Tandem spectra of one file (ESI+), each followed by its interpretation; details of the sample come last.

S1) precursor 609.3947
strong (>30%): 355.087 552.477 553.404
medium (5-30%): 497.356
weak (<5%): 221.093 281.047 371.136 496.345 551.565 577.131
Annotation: Ion formula probably C38H56O4P+. The selected precursor is its M+2 isotope peak. RT 3538 s.

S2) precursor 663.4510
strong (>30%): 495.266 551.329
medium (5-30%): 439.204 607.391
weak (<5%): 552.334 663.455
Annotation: Mass differences fit C4H8 to 607.391. Fragment formulas: 607.391 C38H56O4P+, 551.329 C34H48O4P+, 495.266 C30H40O4P+, 439.204 C26H32O4P+. Likely Tris(2,4-di-tert-butylphenyl)phosphate, CC(C)(C)c1ccc(OP(=O)(Oc2ccc(C(C)(C)C)cc2C(C)(C)C)Oc2ccc(C(C)(C)C)cc2C(C)(C)C)c(C(C)(C)C)c1 or a close isomer (C42H63O4P, [M+H]+). (p = 0.75). RT 3523 s.
Structure candidates for C42H63O4P [M+H]+, most likely first: Tris(2,4-di-tert-butylphenyl)phosphate, CC(C)(C)c1ccc(OP(=O)(Oc2ccc(C(C)(C)C)cc2C(C)(C)C)Oc2ccc(C(C)(C)C)cc2C(C)(C)C)c(C(C)(C)C)c1: 0.40; tris(3,5-ditert-butylphenyl) phosphate, CC(C)(C)c1cc(OP(=O)(Oc2cc(C(C)(C)C)cc(C(C)(C)C)c2)Oc2cc(C(C)(C)C)cc(C(C)(C)C)c2)cc(C(C)(C)C)c1: 0.04; other: 0.56

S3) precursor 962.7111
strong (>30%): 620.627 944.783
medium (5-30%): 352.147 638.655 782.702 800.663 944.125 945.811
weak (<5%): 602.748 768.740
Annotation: Ion formula probably C52H100NO14+. A better scan would help confirm this. Much of the strong signal is not assigned to this ion. RT 3547 s.

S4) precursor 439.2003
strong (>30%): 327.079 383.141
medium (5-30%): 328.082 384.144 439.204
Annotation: Fragment formulas: 383.141 C22H24O4P+, 327.079 C18H16O4P+. Ion C26H32O4P+, likely [M+H]+ of C26H31O4P; structure open. (p = 0.78). RT 3536 s.
Structure candidates for C26H31O4P [M+H]+, most likely first: bis(4-tert-butylphenyl) phenyl phosphate, CC(C)(C)c1ccc(OP(=O)(Oc2ccccc2)Oc2ccc(C(C)(C)C)cc2)cc1: 0.30; bis(2-tert-butylphenyl) phenyl phosphate, CC(C)(C)c1ccccc1OP(=O)(Oc1ccccc1)Oc1ccccc1C(C)(C)C: 0.12; (2,4-ditert-butylphenyl) diphenyl phosphate, CC(C)(C)c1ccc(OP(=O)(Oc2ccccc2)Oc2ccccc2)c(C(C)(C)C)c1: 0.03; other: 0.55

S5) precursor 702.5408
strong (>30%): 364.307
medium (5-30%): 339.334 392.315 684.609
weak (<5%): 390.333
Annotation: The ion is C39H77NO7P+. A better scan would help confirm this. RT 3516 s.

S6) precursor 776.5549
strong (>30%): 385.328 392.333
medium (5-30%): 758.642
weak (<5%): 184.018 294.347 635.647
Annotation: The ion is C45H79NO7P+. A better scan would help confirm this. RT 3478 s.

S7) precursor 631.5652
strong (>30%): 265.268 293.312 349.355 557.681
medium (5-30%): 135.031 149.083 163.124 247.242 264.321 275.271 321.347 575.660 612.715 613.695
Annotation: The ion is C41H75O4+. A better scan would help confirm this. RT 3545 s.

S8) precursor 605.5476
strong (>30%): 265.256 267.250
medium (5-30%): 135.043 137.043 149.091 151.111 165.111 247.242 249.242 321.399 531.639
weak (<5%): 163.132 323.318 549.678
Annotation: Fragment formulas: 247.242 C18H31+, 165.111 C7H17O4+, 151.111 C10H15O+. Ion formula probably C39H73O4+. RT 3521 s.

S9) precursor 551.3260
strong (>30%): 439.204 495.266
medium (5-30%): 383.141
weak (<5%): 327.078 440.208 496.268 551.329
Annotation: Mass differences fit C4H8 to 495.266. Assigned ions: 495.266 C30H40O4P+, 439.204 C26H32O4P+, 383.141 C22H24O4P+. [M+H]+ of C34H47O4P; best candidate, uncertain: bis(2,4-ditert-butylphenyl) phenyl phosphate, CC(C)(C)c1ccc(OP(=O)(Oc2ccccc2)Oc2ccc(C(C)(C)C)cc2C(C)(C)C)c(C(C)(C)C)c1. Class: Organic phosphoric acids and derivatives. (p = 0.55). RT 3529 s.
Structure candidates for C34H47O4P [M+H]+, most likely first: bis(2,4-ditert-butylphenyl) phenyl phosphate, CC(C)(C)c1ccc(OP(=O)(Oc2ccccc2)Oc2ccc(C(C)(C)C)cc2C(C)(C)C)c(C(C)(C)C)c1: 0.55; other: 0.45

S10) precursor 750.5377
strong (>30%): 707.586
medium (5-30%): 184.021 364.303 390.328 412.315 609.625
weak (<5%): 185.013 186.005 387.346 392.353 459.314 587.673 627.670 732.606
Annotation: The ion is C41H78NNaO7P+. A better scan would help confirm this. Much of the strong signal is not assigned to this ion. RT 3484 s.

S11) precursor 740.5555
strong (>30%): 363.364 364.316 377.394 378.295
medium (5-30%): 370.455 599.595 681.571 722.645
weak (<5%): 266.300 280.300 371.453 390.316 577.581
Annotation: The ion is C42H79NO7P+. A better scan would help confirm this. RT 3486 s.

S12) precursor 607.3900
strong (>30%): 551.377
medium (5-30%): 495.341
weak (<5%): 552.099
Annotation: Ion formula probably C38H56O4P+. A better scan would help confirm this. Much of the strong signal is not assigned to this ion. RT 3527 s.

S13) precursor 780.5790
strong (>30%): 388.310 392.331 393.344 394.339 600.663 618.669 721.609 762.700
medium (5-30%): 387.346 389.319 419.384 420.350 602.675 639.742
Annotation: The ion is C45H81NO7P+. The selected precursor is its M+2 isotope peak. RT 3505 s.

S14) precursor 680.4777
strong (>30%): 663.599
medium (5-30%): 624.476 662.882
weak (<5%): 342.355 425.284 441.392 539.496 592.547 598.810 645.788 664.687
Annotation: Ion formula probably C42H67NO4P+. Another ion of the same compound would help confirm this. Much of the strong signal is not assigned to this ion. RT 3526 s.

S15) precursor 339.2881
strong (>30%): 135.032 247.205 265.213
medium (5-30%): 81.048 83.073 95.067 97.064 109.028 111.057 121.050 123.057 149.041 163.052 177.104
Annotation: The ion is C21H39O3+. A better scan would help confirm this. Much of the strong signal is not assigned to this ion. RT 3477 s.

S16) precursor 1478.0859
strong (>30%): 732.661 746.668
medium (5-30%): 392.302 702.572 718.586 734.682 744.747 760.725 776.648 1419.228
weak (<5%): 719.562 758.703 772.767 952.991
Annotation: Ion formula probably C82H156N2NaO14P2+. Another ion of the same compound would help confirm this. Much of the strong signal is not assigned to this ion. RT 3478 s.

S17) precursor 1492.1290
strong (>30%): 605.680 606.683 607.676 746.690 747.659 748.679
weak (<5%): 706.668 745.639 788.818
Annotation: Ion formula probably C82H161N2O16P2+. Another ion of the same compound would help confirm this. Much of the strong signal is not assigned to this ion. RT 3529 s.

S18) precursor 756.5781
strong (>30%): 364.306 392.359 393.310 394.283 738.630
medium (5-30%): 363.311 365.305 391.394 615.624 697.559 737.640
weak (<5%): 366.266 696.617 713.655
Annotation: Ion formula probably C43H81NO7P+. The selected precursor is its M+2 isotope peak. RT 3559 s.

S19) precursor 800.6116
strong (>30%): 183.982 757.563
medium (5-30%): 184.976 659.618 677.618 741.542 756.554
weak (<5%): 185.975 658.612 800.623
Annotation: Ion formula probably C45H87NO8P+. A better scan would help confirm this. Much of the strong signal is not assigned to this ion. RT 3488 s.

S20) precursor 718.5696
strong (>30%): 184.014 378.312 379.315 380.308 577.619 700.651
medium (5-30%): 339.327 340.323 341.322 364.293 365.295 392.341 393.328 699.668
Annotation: Ion formula probably C40H81NO7P+. A better scan would help confirm this. (p = 0.77). RT 3548 s.

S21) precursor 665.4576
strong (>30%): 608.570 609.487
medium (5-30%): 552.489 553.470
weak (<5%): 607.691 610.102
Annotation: Ion formula probably C42H64O4P+. The selected precursor is its M+2 isotope peak. RT 3527 s.

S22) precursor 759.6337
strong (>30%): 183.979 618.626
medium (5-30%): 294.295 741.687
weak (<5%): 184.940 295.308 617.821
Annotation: Ion formula probably C43H88N2O6P+. A better scan would help confirm this. RT 3472 s.

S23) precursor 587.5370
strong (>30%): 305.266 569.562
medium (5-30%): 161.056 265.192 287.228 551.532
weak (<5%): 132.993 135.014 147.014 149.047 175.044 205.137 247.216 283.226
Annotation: Ion formula probably C39H71O3+. A better scan would help confirm this. Much of the strong signal is not assigned to this ion. RT 3483 s.

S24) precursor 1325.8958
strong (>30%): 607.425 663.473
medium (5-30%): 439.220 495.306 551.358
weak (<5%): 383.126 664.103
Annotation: Ion formula probably C84H127O8P2+. Another ion of the same compound would help confirm this. Much of the strong signal is not assigned to this ion. RT 3532 s.

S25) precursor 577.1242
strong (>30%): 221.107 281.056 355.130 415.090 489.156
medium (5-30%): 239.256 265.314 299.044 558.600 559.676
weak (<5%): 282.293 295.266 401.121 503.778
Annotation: Likely siloxane background ion. A better scan would help confirm this. (p = 0.93). RT 3531 s.

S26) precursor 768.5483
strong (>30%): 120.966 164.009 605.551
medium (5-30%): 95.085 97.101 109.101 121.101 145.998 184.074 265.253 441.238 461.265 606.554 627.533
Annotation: Mass differences fit C2H8NO4P to 627.533. Assigned ions: 627.533 C39H72NaO4+, 605.551 C39H73O4+, 441.238 C21H39NaO6P+, 164.009 C2H8NNaO4P+, 109.101 C8H13+, 95.085 C7H11+. The ion is C41H80NNaO8P+. Class: Glycerophospholipids. (p = 0.97). RT 3540 s.

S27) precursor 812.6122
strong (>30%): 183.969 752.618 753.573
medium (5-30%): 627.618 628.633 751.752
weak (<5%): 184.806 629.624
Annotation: Ion formula probably C46H87NO8P+. A better scan would help confirm this. RT 3492 s.

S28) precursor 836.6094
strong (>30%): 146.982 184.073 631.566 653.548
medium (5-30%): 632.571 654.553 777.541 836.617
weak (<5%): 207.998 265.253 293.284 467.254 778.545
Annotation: Mass differences fit C3H9N to 777.541. Ion C46H88NNaO8P+, likely [M+Na]+ of C46H88NO8P; structure open. Class: Glycerophospholipids. A better scan would help confirm this. (p = 0.79). RT 3554 s.

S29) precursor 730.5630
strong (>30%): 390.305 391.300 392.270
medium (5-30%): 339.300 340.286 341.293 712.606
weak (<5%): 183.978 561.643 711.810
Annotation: A weak lead: PE O-36:3, C41H78NO7P, [M+H]+. The selected precursor is its M+2 isotope peak. (p = 0.56). RT 3479 s.

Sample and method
Species: Homo sapiens
Mass spectrometer: LTQ Orbitrap Velos
Run details: time: 0 hours; treatment: icMERS-CoV infection; material: Calu-3 2B4 cells; method: lipidomics, positive mode
Dataset: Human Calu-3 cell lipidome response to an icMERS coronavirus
